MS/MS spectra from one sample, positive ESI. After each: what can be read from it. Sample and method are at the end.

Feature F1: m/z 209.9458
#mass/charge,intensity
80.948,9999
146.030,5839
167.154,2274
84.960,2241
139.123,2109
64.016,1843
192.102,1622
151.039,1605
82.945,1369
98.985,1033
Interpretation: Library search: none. No confident formula. tR 5.4 min.

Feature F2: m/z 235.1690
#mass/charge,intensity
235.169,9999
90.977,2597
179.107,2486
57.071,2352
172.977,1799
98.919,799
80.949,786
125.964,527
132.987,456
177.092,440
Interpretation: [M+H]+ of C15H22O2, probably 3,5-Ditert-butyl-4-hydroxybenzaldehyde, CC(C)(C)c1cc(C=O)cc(C(C)(C)C)c1O. tR 5.4 min.

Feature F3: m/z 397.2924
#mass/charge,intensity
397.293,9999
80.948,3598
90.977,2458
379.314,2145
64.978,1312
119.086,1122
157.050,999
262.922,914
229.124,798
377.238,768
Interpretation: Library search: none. No confident formula. Fragments with one fitting formula: 157.050 C7H9O4+, 119.086 C9H11+. tR 5.4 min.

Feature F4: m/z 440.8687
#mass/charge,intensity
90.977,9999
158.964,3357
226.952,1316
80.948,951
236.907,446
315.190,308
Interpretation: Likely inorganic or metal-containing ion. (p = 0.80). tR 5.4 min.

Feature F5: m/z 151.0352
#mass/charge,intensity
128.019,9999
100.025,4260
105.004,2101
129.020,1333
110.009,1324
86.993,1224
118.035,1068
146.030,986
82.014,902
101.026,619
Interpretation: Likely magnesium adduct ion: MgC5H7N2O2+. (p = 0.79). tR 5.4 min.

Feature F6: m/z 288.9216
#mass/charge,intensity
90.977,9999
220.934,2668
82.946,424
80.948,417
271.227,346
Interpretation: Likely inorganic or metal-containing ion. (p = 0.80). tR 5.5 min.

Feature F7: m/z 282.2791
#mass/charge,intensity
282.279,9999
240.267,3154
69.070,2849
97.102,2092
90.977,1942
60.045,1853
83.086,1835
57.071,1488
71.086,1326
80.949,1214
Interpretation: The ion is C18H36NO+. A better scan would help confirm this. (p = 0.98). tR 5.5 min.
Chance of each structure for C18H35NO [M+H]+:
- N-hexadec-1-enylacetamide, CCCCCCCCCCCCCCC=CNC(C)=O 9%
- 4-pentadecylazetidin-2-one, CCCCCCCCCCCCCCCC1CC(=O)N1 6%
- N-ethenylhexadecanamide, C=CNC(=O)CCCCCCCCCCCCCCC 3%
- other 82%
Annotated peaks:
- 282.279 C18H36NO+ (precursor)
- 97.102 C7H13+
- 83.086 C6H11+
- 71.086 C5H11+
- 69.070 C5H9+
- 60.045 C2H6NO+
- 57.071 C4H9+

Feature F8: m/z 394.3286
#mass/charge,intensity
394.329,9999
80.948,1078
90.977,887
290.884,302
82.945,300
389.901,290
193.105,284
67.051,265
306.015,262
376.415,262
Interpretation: The ion is C22H45NNaO3+. This ion alone may not settle the call. tR 5.5 min.

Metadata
Organism or sample type: Homo sapiens
MS platform: Q Exactive
Sample: material: blood plasma
Dataset: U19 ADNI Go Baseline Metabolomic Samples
